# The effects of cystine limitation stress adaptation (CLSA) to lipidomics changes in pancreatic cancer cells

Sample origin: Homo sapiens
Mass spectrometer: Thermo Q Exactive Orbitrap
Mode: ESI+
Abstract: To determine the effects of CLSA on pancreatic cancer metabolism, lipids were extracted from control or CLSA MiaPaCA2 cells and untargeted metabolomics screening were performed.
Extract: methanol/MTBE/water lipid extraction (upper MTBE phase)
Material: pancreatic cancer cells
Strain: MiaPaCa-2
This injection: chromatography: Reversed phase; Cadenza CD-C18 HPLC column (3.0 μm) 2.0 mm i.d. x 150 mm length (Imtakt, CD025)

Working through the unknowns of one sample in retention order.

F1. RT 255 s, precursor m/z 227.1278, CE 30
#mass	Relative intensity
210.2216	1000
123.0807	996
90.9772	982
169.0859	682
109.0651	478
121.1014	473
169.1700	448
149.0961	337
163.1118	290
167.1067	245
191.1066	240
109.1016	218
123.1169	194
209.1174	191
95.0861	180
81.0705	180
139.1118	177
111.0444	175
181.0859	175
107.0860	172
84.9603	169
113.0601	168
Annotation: Low-mass fragments fit 163.1118 C11H15O+, 149.0961 C10H13O+, 139.1118 C9H15O+, 123.1169 C9H15+, 123.0807 C8H11O+, 121.1014 C9H13+, 113.0601 C6H9O2+, 111.0444 C6H7O2+, 109.1016 C8H13+, 109.0651 C7H9O+, 107.0860 C8H11+, 95.0861 C7H11+, 81.0705 C6H9+. Formula: undetermined. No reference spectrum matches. The spectrum may be mixed.

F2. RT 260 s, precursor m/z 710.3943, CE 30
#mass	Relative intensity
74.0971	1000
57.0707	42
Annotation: Low-mass fragments fit 74.0971 C4H12N+. Ranked ion formulas (unconfirmed): C33H60NO15+ 0.21. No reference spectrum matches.

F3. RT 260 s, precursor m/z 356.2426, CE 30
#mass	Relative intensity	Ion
102.1282	1000	C6H16N+
88.1127	393	C5H14N+
60.0816	271	C3H10N+
74.0971	244	C4H12N+
85.1018	72	C6H13+
97.0653	38
123.0807	36
95.0861	35
Annotation: Best ion formula, uncertain: C19H34NO5+.
Chance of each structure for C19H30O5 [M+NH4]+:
  Dodecyl gallate, CCCCCCCCCCCCOC(=O)c1cc(O)c(O)c(O)c1, p=0.18
  something else, p=0.82

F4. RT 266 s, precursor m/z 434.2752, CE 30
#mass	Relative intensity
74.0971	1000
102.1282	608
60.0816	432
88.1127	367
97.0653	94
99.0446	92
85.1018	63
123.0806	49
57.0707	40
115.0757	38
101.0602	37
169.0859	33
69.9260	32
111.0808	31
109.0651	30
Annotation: Low-mass fragments fit 102.1282 C6H16N+, 99.0446 C5H7O2+, 97.0653 C6H9O+, 88.1127 C5H14N+, 85.1018 C6H13+, 74.0971 C4H12N+. Formula: undetermined. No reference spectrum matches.

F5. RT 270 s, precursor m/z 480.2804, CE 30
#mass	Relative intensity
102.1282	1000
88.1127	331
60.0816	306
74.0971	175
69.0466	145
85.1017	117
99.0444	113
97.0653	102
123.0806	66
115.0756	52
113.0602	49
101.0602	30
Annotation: Low-mass fragments fit 123.0806 C8H11O+, 115.0756 C6H11O2+, 102.1282 C6H16N+, 99.0444 C5H7O2+, 97.0653 C6H9O+, 88.1127 C5H14N+, 85.1017 C6H13+, 74.0971 C4H12N+. Formula: undetermined. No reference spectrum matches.

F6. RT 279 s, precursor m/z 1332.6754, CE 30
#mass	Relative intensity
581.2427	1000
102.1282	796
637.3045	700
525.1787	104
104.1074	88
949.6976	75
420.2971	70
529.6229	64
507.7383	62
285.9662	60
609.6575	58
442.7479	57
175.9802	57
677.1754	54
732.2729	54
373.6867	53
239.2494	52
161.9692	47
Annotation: Low-mass fragments fit 104.1074 C5H14NO+, 102.1282 C6H16N+. Formula: undetermined. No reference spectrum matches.

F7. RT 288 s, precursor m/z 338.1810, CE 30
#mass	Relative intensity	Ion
60.0816	1000
74.0971	302
57.0343	249	C3H5O+
102.1281	233
99.0445	226	C5H7O2+
101.0601	222	C5H9O2+
88.1126	211
97.0651	188	C6H9O+
55.0550	177	C4H7+
83.0498	95	C5H7O+
85.0654	84	C5H9O+
111.0808	84	C7H11O+
69.0341	79	C4H5O+
95.0860	76	C7H11+
73.0656	72	C4H9O+
270.0107	60
59.0499	60	C3H7O+
85.0289	58	C4H5O2+
115.0758	53	C6H11O2+
193.1462	47
69.0705	46	C5H9+
309.3220	43
Annotation: Best ion formula, uncertain: C14H28NO8+.

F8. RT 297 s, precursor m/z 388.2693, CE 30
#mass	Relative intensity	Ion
102.1282	1000
88.1127	721
74.0971	233
60.0816	225
85.1018	92	C6H13+
293.2109	43	C18H29O3+ (loss of C2H9NO3)
71.0863	37
275.2005	35
209.1537	32
Annotation: Best ion formula, uncertain: C20H38NO6+.

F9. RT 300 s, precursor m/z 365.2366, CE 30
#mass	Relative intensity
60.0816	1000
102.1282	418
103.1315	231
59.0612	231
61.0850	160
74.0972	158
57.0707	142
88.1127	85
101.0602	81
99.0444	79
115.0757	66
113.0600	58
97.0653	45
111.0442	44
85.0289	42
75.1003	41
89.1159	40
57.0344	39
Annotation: Best ion formula, uncertain: C17H34NO7+. The selected precursor is its M+1 isotope peak.

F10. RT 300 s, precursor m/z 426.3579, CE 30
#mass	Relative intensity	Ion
85.0290	1000	C4H5O2+
102.1282	720	C6H16N+
60.0816	284	C3H10N+
426.3577	264	C25H48NO4+ (precursor)
88.1127	206	C5H14N+
74.0971	137	C4H12N+
97.0653	92	C6H9O+
99.0446	81	C5H7O2+
113.0600	76	C6H9O2+
101.0600	41	C5H9O2+
111.0809	31
Annotation: Probably CAR 18:1, C25H48NO4, as [M]+.

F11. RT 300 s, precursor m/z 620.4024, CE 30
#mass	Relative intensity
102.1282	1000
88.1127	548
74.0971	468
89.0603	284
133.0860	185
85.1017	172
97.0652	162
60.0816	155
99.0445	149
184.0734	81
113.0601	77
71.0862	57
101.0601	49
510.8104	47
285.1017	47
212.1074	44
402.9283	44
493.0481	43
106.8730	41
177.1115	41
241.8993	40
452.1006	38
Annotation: Low-mass fragments fit 133.0860 C6H13O3+, 113.0601 C6H9O2+, 102.1282 C6H16N+, 99.0445 C5H7O2+, 97.0652 C6H9O+, 89.0603 C4H9O2+, 88.1127 C5H14N+, 85.1017 C6H13+, 74.0971 C4H12N+, 71.0862 C5H11+. Ranked ion formulas (unconfirmed): C31H58NO11+ 0.10. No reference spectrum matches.

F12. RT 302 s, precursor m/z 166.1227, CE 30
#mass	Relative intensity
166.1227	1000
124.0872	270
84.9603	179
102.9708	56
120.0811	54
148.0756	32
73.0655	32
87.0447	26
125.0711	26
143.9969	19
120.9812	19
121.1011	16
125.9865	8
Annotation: Best ion formula, uncertain: C10H16NO+. The call may need more than this one scan.

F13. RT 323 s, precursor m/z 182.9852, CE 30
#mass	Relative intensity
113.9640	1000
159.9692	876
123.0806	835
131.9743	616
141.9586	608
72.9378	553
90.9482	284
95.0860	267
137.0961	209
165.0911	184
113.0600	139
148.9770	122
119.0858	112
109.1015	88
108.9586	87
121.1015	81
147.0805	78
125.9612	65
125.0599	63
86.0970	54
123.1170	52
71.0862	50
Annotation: Reads as inorganic or metal-containing ion.

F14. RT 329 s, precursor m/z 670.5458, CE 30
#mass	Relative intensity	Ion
73.0655	1000	C4H9O+
59.0500	912	C3H7O+
55.0551	824	C4H7+
131.1067	618	C7H15O2+
102.1281	320
71.0499	173	C4H7O+
89.0603	64
88.1127	62
129.0910	57	C7H13O2+
74.0972	56
149.1170	47	C7H17O3+
668.7582	44
145.1221	44	C8H17O2+
368.6749	42
300.2482	42
291.2121	40	C22H27+
259.9043	39
471.0962	39
186.0870	38
140.9643	36
179.0310	36
131.0284	34
Annotation: Best ion formula, uncertain: C35H76NO10+.

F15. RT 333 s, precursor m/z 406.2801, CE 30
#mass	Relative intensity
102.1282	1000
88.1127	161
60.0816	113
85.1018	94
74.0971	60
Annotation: Low-mass fragments fit 102.1282 C6H16N+, 88.1127 C5H14N+, 85.1018 C6H13+, 74.0971 C4H12N+. Ranked ion formulas (unconfirmed): C20H40NO7+ 0.89. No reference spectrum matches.

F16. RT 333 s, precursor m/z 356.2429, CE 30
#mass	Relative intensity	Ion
102.1282	1000	C6H16N+
88.1127	367	C5H14N+
60.0816	273	C3H10N+
74.0971	235	C4H12N+
85.1018	83	C6H13+
68.9939	35
Annotation: Best ion formula, uncertain: C19H34NO5+.
Chance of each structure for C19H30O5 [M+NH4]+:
  Dodecyl gallate, CCCCCCCCCCCCOC(=O)c1cc(O)c(O)c(O)c1, p=0.18
  something else, p=0.82

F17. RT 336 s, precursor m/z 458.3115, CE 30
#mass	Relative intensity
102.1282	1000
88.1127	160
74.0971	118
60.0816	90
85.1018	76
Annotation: Ranked ion formulas (unconfirmed): C24H44NO7+ 0.87. If C24H44NO7+: assigned ions: 102.1282 C6H16N+, 88.1127 C5H14N+, 85.1018 C6H13+, 74.0971 C4H12N+, 60.0816 C3H10N+. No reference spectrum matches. The spectrum may be mixed.

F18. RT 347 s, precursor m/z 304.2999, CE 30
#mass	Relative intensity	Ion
60.0816	1000	C3H10N+
304.2997	628	C21H38N+ (precursor)
102.1282	576	C6H16N+
74.0971	531	C4H12N+
88.1126	263	C5H14N+
111.1172	229	C8H15+
91.0547	181	C7H7+
99.0445	137
113.0600	132
97.0653	130
101.0602	130
169.0858	124
109.0652	121
123.0807	105
212.2373	100	C14H30N+ (loss of C7H8)
127.0756	94
111.0808	90
69.0706	86	C5H9+
85.1017	62	C6H13+
95.0861	60	C7H11+
125.0598	58
83.0498	57
Annotation: Likely Benzododecinium, CCCCCCCCCCCC[N+](C)(C)Cc1ccccc1 or a close isomer (C21H38N, [M]+). The spectrum may be mixed.
Chance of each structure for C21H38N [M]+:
  Benzododecinium, CCCCCCCCCCCC[N+](C)(C)Cc1ccccc1, p=0.35
  something else, p=0.65

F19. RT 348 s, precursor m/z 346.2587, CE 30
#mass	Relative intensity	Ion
102.1282	1000	C6H16N+
74.0971	539	C4H12N+
60.0816	309	C3H10N+
88.1127	162	C5H14N+
85.1018	92	C6H13+
97.0653	73	C6H9O+
113.0601	61	C6H9O2+
99.0447	54	C5H7O2+
101.0601	42	C5H9O2+
123.0807	40	C8H11O+
111.0808	36
Annotation: Best ion formula, uncertain: C18H36NO5+. The spectrum may be mixed.

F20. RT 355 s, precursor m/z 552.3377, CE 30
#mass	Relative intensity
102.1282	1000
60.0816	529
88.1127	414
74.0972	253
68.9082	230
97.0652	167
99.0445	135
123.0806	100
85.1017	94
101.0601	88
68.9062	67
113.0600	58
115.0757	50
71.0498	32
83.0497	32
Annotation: Low-mass fragments fit 123.0806 C8H11O+, 115.0757 C6H11O2+, 113.0600 C6H9O2+, 102.1282 C6H16N+, 101.0601 C5H9O2+, 99.0445 C5H7O2+, 97.0652 C6H9O+, 88.1127 C5H14N+, 85.1017 C6H13+, 74.0972 C4H12N+. Formula: undetermined. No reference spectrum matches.

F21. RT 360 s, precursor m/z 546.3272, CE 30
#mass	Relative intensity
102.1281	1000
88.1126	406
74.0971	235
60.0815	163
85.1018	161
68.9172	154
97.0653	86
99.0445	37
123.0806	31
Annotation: Ranked ion formulas (unconfirmed): C27H48NO10+ 0.76. If C27H48NO10+: fragment formulas: 97.0653 C6H9O+, 85.1018 C6H13+. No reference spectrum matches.

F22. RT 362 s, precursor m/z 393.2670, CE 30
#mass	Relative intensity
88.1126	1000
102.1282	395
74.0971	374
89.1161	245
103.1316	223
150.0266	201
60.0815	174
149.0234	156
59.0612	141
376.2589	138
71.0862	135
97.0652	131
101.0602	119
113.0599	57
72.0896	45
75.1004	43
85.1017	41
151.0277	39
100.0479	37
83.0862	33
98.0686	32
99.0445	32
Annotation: Low-mass fragments fit 113.0599 C6H9O2+, 102.1282 C6H16N+, 101.0602 C5H9O2+, 97.0652 C6H9O+, 88.1126 C5H14N+, 74.0971 C4H12N+, 71.0862 C5H11+, 60.0815 C3H10N+, 59.0612 C2H7N2+. Formula: undetermined. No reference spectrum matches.
